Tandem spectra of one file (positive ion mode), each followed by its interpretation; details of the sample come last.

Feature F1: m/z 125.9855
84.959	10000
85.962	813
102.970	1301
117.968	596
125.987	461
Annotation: Probably not a sample metabolite as such: calcium adduct ion, CaC3H4NO2+. Elutes at 7.7 min.

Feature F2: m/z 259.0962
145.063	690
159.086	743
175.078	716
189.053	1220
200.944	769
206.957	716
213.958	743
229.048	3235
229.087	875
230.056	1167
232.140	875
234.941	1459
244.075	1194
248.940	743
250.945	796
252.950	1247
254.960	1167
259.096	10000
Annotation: Tentative composition C15H15O4+. Elutes at 8.2 min.

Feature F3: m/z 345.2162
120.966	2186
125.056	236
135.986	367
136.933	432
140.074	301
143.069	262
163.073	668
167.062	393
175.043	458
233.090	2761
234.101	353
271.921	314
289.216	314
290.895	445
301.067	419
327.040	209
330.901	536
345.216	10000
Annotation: Tentatively Bis(2-ethylhexyl) phosphate, CCCCC(CC)COP(=O)(O)OCC(CC)CCCC (C16H35O4P, [M+Na]+). Elutes at 7.8 min.

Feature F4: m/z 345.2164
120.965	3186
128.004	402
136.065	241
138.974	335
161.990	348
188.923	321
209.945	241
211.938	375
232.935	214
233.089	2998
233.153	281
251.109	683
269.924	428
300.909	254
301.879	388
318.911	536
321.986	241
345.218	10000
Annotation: Tentative composition C16H35NaO4P+. Elutes at 7.8 min.

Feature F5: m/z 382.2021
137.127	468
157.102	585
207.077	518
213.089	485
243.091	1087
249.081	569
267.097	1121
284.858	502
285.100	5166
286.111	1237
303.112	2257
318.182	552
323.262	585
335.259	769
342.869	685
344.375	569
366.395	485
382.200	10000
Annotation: Low-mass fragments fit 157.102 C12H13+. Elutes at 8.1 min.

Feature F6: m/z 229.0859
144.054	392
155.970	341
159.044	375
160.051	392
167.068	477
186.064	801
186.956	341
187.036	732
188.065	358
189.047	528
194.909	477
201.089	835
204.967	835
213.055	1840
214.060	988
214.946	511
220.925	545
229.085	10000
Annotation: Likely formula C14H12O3 ([M+H]+, ion C14H13O3+). Elutes at 7.7 min.

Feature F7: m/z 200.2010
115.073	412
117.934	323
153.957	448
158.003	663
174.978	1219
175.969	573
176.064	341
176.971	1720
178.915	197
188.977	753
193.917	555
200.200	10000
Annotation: Tentative composition C12H26NO+. Elutes at 8.2 min.

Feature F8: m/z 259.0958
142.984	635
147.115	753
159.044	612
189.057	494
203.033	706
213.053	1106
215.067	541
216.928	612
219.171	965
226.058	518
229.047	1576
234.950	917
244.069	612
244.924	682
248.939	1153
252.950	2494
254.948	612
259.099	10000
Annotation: Neutral losses: C2H6O to 213.053, C4H8 to 203.033. Elutes at 8.2 min.

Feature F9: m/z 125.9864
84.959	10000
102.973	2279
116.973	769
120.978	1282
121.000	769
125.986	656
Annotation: Reads as inorganic or metal-containing ion. Elutes at 8.2 min.

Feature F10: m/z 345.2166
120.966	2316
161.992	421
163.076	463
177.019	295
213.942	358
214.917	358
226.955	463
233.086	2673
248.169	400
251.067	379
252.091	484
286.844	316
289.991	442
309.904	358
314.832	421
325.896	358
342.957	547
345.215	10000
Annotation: Tentative composition C16H35NaO4P+. Elutes at 7.8 min.

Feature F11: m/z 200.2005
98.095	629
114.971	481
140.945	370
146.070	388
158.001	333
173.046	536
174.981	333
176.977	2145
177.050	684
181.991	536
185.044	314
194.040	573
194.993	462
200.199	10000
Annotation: Tentative composition C12H26NO+. A better scan would help confirm this. Elutes at 8.2 min.

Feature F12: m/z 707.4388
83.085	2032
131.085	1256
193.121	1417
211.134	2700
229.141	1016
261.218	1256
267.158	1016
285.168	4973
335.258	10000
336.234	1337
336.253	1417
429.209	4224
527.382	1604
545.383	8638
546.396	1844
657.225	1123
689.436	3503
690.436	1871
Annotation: Neutral losses: C6H10O5 to 545.383. Low-mass fragments fit 131.085 C10H11+, 83.085 C6H11+. Elutes at 8.1 min.

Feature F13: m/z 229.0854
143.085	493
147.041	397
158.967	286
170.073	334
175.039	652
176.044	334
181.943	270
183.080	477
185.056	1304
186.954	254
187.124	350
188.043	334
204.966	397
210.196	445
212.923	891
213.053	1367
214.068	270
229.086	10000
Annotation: The ion is C14H13O3+. Elutes at 7.7 min.

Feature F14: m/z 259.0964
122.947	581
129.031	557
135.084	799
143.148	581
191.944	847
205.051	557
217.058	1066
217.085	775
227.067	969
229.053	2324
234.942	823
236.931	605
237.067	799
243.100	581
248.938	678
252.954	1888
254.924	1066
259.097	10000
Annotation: Tentative composition C15H15O4+. A better scan would help confirm this. Elutes at 8.2 min.

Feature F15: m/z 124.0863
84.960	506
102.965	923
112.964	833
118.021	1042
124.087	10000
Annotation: Tentative composition C6H10N3+. Elutes at 8.3 min.

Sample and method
Source: Citrus sinensis
Mass spectrometer: maXis 4G
Preparation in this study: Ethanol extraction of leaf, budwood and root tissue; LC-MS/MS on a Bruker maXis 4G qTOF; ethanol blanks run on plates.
Strain: Hamlin scion
Material: Leaf
Extract: ethanol
Dataset: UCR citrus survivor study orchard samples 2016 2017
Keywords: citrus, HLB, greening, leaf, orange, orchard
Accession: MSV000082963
